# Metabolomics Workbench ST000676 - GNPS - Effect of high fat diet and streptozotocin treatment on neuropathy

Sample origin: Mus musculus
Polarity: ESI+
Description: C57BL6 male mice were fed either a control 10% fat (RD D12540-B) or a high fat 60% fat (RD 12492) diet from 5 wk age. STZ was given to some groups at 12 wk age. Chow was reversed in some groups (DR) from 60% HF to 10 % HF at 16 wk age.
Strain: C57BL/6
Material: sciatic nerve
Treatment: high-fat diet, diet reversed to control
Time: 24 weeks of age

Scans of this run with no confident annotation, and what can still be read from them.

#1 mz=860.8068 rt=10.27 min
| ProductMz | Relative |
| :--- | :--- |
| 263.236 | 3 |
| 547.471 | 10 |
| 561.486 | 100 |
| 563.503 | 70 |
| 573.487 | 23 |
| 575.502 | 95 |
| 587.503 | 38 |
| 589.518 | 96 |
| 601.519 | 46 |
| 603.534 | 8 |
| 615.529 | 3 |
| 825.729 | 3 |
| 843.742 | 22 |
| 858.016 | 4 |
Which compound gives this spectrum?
Best ion formula, uncertain: C55H106NO5+.

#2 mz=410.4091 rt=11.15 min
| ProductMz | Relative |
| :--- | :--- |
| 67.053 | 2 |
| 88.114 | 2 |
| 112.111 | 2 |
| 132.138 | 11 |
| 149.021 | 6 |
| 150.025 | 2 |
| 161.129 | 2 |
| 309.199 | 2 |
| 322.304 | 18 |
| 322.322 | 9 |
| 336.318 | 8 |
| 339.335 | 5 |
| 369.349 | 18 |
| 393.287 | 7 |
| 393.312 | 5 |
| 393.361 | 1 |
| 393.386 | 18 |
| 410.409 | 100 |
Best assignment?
C25H52N3O+; most likely C25H51N3O as [M+H]+. No structure assigned.

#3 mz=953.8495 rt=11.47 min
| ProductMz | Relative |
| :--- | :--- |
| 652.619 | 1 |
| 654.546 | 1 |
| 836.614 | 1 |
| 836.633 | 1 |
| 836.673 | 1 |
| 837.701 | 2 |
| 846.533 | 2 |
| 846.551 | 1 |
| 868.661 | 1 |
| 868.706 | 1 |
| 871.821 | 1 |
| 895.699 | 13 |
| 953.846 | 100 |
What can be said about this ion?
Best ion formula, uncertain: C60H114NaO6+. Another ion of the same compound would help confirm this.
